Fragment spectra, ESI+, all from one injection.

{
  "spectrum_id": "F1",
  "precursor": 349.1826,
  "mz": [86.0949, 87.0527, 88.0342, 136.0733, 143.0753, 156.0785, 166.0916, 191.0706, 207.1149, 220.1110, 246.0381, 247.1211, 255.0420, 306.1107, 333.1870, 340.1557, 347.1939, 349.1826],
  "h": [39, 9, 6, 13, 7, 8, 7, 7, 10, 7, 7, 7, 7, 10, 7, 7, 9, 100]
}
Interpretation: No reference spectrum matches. No confident formula. By mass alone: 86.0949 C5H12N+. Possible markers: 86.0949 (leucine or isoleucine immonium). RT 138 s.

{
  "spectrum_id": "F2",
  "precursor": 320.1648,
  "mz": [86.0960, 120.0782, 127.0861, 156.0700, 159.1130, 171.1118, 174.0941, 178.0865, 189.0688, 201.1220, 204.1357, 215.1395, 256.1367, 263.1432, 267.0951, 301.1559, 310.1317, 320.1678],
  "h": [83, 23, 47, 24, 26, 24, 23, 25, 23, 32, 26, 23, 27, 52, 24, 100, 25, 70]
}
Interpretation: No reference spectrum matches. No confident formula. By mass alone: 127.0861 C6H11N2O+, 86.0960 C5H12N+. Possible markers: 86.0960 (leucine or isoleucine immonium). RT 137 s.

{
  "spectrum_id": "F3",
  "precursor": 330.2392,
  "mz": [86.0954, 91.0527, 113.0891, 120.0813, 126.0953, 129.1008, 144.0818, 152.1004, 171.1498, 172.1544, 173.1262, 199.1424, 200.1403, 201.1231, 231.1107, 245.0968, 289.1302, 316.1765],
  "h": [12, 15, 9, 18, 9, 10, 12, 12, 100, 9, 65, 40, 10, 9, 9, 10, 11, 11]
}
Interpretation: Ion formula probably C16H32N3O4+. A better scan would help confirm this. RT 146 s.

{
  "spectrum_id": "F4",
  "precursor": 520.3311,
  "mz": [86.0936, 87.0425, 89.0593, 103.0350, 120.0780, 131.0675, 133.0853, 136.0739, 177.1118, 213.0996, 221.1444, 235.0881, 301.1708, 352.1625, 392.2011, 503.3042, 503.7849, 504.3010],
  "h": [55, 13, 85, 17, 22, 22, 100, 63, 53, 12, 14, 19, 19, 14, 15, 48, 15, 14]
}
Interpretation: Composition C22H50NO12+; not identified further. RT 153 s.

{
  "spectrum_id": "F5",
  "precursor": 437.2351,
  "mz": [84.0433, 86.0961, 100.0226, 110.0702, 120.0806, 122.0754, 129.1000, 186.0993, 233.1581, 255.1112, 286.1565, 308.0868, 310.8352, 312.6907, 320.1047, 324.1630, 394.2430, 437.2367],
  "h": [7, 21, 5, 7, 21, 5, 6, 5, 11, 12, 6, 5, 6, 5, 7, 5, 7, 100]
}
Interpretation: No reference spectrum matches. No confident formula. By mass alone: 120.0806 C8H10N+, 110.0702 C5H8N3+, 86.0961 C5H12N+, 84.0433 C4H6NO+. Possible markers: 120.0806 (phenylalanine immonium), 110.0702 (histidine immonium), 86.0961 (leucine or isoleucine immonium). RT 149 s.

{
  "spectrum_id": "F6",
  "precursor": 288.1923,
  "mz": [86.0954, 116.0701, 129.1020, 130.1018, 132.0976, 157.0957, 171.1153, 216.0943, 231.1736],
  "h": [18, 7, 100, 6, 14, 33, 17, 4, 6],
  "ann": ["C5H12N+", "C5H10NO2+ (C8H16N2O2 lost)", "C6H13N2O+ (C7H13NO3 lost)", "", "", "C7H13N2O2+ (C6H13NO2 lost)", "", "", ""]
}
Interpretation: Ion C13H26N3O4+, likely [M+H]+ of C13H25N3O4; structure open. A better scan would help confirm this. RT 134 s.
Structure candidates for C13H25N3O4 [M+H]+, most likely first: Gly-Val-Ile, CCC(C)C(NC(=O)C(NC(=O)CN)C(C)C)C(=O)O, p=0.14; Gly-Val-Leu, CC(C)CC(NC(=O)C(NC(=O)CN)C(C)C)C(=O)O, p=0.09; something else, p=0.77

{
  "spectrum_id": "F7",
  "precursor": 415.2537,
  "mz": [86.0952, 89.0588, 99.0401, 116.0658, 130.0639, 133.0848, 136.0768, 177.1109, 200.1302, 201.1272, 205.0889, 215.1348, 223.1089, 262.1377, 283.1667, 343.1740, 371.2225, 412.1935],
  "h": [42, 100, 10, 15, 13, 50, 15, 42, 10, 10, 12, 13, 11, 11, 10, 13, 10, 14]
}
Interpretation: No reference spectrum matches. No confident formula. By mass alone: 130.0639 C9H8N+, 89.0588 C4H9O2+, 86.0952 C5H12N+. Possible markers: 89.0588 (polyethylene glycol unit), 86.0952 (leucine or isoleucine immonium). RT 148 s.

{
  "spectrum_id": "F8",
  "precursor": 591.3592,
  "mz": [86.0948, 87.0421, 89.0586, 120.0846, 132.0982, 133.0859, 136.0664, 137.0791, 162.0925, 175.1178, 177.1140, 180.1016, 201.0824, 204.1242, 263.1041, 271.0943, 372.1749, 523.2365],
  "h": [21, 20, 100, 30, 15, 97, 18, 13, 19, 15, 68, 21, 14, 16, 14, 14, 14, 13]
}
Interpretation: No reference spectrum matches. No confident formula. By mass alone: 133.0859 C6H13O3+, 89.0586 C4H9O2+. Possible markers: 133.0859 (polyethylene glycol unit), 89.0586 (polyethylene glycol unit). RT 156 s.

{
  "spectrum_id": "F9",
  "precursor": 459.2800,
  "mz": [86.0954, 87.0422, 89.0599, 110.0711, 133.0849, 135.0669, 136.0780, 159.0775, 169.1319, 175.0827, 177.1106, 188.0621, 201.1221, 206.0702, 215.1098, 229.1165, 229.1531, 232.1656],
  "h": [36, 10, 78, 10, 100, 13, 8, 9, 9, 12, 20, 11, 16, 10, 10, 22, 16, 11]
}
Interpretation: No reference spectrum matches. No confident formula. By mass alone: 89.0599 C4H9O2+, 86.0954 C5H12N+. Possible markers: 89.0599 (polyethylene glycol unit), 86.0954 (leucine or isoleucine immonium). RT 151 s.

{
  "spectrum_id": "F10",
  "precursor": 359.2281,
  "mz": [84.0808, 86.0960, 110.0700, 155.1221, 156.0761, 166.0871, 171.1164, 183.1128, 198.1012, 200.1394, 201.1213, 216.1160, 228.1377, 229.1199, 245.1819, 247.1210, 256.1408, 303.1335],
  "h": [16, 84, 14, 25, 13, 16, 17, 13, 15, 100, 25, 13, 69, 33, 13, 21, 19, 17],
  "ann": ["C5H10N+", "C5H12N+", "C5H8N3+", "", "C6H10N3O2+", "", "C13H15+ (C3H16N4O5 lost)", "C9H15N2O2+ (C7H16N2O3 lost)", "", "", "C9H17N2O3+ (C7H14N2O2 lost)", "", "C15H18NO+ (CH13N3O4 lost)", "", "", "", "C12H20N2O4+•", ""]
}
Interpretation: Ion C16H31N4O5+, likely [M+H]+ of C16H30N4O5; structure open. Class: Polypeptides. A better scan would help confirm this. RT 150 s.

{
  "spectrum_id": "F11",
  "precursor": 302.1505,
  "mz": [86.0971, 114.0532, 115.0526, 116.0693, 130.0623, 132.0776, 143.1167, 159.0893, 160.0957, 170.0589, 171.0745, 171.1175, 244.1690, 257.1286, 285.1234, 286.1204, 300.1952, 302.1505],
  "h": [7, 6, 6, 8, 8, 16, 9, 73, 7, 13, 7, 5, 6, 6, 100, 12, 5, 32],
  "ann": ["", "C5H8NO2+ (C11H12N2O lost)", "C9H7+ (C7H13N3O3 lost)", "C5H10NO2+ (C11H10N2O lost)", "", "", "C7H15N2O+ (C9H5NO2 lost)", "", "C7H14NO3+ (C9H6N2 lost)", "C11H8NO+ (C5H12N2O2 lost)", "C7H11N2O3+ (C9H9N lost)", "", "", "", "C16H17N2O3+ (NH3 lost)", "", "", "C16H20N3O3+ (precursor)"]
}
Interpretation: Likely trp-pro, NC(Cc1c[nH]c2ccccc12)C(=O)N1CCCC1C(=O)O or a close isomer (C16H19N3O3, [M+H]+). Class: Carboxylic acids and derivatives. RT 145 s.
Structure candidates for C16H19N3O3 [M+H]+, most likely first: trp-pro, NC(Cc1c[nH]c2ccccc12)C(=O)N1CCCC1C(=O)O, p=0.88; something else, p=0.12

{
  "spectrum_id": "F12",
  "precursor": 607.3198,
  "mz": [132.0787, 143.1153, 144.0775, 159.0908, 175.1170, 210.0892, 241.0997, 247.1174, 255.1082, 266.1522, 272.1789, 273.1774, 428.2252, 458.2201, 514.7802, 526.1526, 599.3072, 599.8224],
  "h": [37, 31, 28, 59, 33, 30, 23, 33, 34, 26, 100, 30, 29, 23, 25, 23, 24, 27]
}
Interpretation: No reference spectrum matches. No confident formula. By mass alone: 159.0908 C10H11N2+. Possible markers: 159.0908 (tryptophan immonium). RT 149 s.

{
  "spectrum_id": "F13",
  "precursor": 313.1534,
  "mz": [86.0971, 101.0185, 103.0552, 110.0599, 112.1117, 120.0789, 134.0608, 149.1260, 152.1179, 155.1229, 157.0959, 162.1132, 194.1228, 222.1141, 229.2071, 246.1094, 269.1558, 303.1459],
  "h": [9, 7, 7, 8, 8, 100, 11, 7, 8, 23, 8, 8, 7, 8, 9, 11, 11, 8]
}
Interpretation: Composition C18H21N2O3+; not identified further. A better scan would help confirm this. RT 154 s.

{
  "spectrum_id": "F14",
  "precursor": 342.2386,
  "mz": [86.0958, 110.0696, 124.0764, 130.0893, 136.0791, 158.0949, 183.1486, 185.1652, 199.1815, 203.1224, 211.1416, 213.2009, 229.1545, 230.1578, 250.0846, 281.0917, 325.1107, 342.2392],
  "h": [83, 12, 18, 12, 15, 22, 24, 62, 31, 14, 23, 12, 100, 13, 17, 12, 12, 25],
  "ann": ["C5H12N+", "C5H8N3+", "", "", "", "C11H12N+ (C6H20N2O4 lost)", "C10H19N2O+ (C7H13NO3 lost)", "", "", "", "C11H19N2O2+ (C6H13NO2 lost)", "", "C11H21N2O3+ (C6H11NO lost)", "", "", "", "", "C17H32N3O4+ (precursor)"]
}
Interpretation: Ion C17H32N3O4+, likely [M+H]+ of C17H31N3O4; structure open. RT 152 s.
Structure candidates for C17H31N3O4 [M+H]+, most likely first: diprotin A, CCC(C)C(N)C(=O)N1CCCC1C(=O)NC(C(=O)O)C(C)CC, p=0.15; Leu-Pro-Leu, CC(C)CC(N)C(=O)N1CCCC1C(=O)NC(CC(C)C)C(=O)O, p=0.12; Leu-Pro-Ile, CCC(C)C(NC(=O)C1CCCN1C(=O)C(N)CC(C)C)C(=O)O, p=0.06; Ile-Ile-Pro, CCC(C)C(N)C(=O)NC(C(=O)N1CCCC1C(=O)O)C(C)CC, p=0.04; Ile-Pro-Leu, CCC(C)C(N)C(=O)N1CCCC1C(=O)NC(CC(C)C)C(=O)O, p=0.04; something else, p=0.59

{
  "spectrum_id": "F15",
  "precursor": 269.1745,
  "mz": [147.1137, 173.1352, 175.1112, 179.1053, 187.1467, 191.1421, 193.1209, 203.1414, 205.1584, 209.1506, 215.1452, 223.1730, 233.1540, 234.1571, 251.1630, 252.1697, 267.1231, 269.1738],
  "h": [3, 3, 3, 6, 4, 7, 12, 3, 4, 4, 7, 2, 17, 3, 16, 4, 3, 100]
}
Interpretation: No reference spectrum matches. No confident formula. Precursor loses H2O to 251.1630, CH2O2 + H2O to 205.1584. RT 142 s.

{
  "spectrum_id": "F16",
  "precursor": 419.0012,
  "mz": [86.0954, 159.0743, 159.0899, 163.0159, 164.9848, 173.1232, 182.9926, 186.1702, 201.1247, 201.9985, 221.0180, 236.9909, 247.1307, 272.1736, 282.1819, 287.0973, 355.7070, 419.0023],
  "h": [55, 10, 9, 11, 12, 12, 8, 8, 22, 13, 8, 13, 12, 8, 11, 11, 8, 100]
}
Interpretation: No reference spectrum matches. No confident formula. By mass alone: 159.0899 C10H11N2+, 86.0954 C5H12N+. Possible markers: 159.0899 (tryptophan immonium), 86.0954 (leucine or isoleucine immonium). RT 140 s.

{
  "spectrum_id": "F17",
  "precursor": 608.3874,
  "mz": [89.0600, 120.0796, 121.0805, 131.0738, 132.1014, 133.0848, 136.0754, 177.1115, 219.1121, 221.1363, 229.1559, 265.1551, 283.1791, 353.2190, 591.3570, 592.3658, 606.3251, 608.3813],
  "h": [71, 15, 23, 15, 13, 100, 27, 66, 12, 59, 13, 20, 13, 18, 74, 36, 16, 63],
  "ann": ["C4H9O2+", "", "", "", "", "C6H13O3+", "", "C8H17O4+", "", "C10H21O5+", "C16H21O+", "", "", "", "C26H55O14+ (NH3 lost)", "", "", "C26H58NO14+ (precursor)"]
}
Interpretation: Ion formula probably C26H58NO14+. Class: Organooxygen compounds. RT 156 s.

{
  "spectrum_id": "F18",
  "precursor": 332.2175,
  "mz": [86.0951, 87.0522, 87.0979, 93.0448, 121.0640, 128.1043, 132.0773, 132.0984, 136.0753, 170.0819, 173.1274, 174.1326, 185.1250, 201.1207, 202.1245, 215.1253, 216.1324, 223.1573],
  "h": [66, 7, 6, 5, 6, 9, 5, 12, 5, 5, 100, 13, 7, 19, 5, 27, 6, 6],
  "ann": ["C5H12N+", "", "", "C5H5N2+", "C8H9O+", "", "", "", "C8H10NO+ (C7H20N2O4 lost)", "", "C8H17N2O2+ (C7H13NO3 lost)", "", "", "", "", "", "C9H18N3O3+ (C6H12O2 lost)", ""]
}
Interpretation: Ion C15H30N3O5+, likely [M+H]+ of C15H29N3O5; structure open. RT 148 s.

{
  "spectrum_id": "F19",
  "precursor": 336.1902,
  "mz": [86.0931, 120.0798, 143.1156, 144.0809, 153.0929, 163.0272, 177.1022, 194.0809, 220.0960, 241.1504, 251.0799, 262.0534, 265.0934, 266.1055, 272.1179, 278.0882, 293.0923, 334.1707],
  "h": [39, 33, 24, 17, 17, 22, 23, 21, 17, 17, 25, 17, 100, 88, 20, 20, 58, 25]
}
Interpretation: Composition C17H26N3O4+; not identified further. A better scan would help confirm this. Some main peaks are unassigned, so the spectrum may be mixed. RT 157 s.

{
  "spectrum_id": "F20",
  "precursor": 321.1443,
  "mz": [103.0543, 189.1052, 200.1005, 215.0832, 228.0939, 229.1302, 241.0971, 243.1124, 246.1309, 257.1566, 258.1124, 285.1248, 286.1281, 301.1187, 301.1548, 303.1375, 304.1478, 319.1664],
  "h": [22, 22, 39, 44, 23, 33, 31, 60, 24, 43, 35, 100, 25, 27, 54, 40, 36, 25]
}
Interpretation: Ion formula probably C16H21N2O5+. RT 160 s.

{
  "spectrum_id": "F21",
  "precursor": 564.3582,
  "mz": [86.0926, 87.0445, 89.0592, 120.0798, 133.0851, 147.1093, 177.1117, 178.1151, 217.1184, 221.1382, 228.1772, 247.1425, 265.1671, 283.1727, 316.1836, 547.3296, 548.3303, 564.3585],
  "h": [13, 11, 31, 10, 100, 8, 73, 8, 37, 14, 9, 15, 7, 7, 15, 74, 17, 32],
  "ann": ["", "C4H7O2+", "C4H9O2+", "", "C6H13O3+", "", "C8H17O4+", "", "", "C10H21O5+", "", "", "", "C12H27O7+", "", "C24H51O13+ (NH3 lost)", "", "C24H54NO13+ (precursor)"]
}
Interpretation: Likely dodecaethylene glycol, OCCOCCOCCOCCOCCOCCOCCOCCOCCOCCOCCOCCO (C24H50O13, [M+NH4]+). Class: Organooxygen compounds. RT 154 s.
Structure candidates for C24H50O13 [M+NH4]+, most likely first: dodecaethylene glycol, OCCOCCOCCOCCOCCOCCOCCOCCOCCOCCOCCOCCO, p=0.83; OCCOCCOCCOCCOCCOCCCCOCCOCCOCCOCCOCCOO, p=0.04; COC(COCCOCCOCCOCCOCCOCCOCCOCCOCCOCCO)OC, p=0.04; something else, p=0.09

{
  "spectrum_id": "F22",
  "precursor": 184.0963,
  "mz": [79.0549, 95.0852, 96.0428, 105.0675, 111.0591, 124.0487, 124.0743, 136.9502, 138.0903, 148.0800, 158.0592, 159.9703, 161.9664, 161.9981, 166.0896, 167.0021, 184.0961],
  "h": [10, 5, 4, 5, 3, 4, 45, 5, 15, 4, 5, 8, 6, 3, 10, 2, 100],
  "ann": ["", "C7H11+ (C2H3NO3 lost)", "C5H6NO+ (C4H8O2 lost)", "", "", "", "C7H10NO+ (C2H4O2 lost)", "", "C8H12NO+ (CH2O2 lost)", "", "", "", "", "", "", "", "C9H14NO3+ (precursor)"]
}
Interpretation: Ion C9H14NO3+, likely [M+H]+ of C9H13NO3; structure open. RT 143 s.

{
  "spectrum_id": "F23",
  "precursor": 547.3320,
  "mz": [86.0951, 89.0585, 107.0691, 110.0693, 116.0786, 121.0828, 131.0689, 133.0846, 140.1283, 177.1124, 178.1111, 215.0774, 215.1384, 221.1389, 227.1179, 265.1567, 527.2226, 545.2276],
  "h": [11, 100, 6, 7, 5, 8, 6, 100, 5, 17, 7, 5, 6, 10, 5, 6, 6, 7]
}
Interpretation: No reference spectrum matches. No confident formula. By mass alone: 107.0691 C4H11O3+, 89.0585 C4H9O2+, 86.0951 C5H12N+. Possible markers: 89.0585 (polyethylene glycol unit). RT 154 s.

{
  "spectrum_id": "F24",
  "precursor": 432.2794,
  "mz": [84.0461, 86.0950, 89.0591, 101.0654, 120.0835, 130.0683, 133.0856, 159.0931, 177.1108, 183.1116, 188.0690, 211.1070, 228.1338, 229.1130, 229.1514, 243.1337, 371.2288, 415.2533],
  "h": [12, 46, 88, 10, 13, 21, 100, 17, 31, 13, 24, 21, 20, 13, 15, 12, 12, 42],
  "ann": ["", "C5H12N+", "C4H9O2+", "", "", "", "C6H13O3+", "", "C8H17O4+", "", "C11H10NO2+", "", "", "", "", "", "", "C18H39O10+ (NH3 lost)"]
}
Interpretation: Ion formula probably C18H42NO10+. RT 148 s.

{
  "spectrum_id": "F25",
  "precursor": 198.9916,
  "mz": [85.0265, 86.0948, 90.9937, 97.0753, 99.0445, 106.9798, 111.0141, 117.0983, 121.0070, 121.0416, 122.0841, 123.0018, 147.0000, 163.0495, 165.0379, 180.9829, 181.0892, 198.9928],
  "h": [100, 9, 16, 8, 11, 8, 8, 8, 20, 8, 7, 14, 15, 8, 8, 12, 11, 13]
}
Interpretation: Ion formula probably C6H9Cl2O3+. A better scan would help confirm this. Some main peaks are unassigned, so the spectrum may be mixed. RT 140 s.

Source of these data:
Species: Homo sapiens
Instrument: maXis
Study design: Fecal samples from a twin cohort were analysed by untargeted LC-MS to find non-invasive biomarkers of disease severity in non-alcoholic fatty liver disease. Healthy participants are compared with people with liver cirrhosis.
Material: feces
Clinical group: liver cirrhosis
Method: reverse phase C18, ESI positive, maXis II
Extract: methanol-water (1:1)
Study: twin study
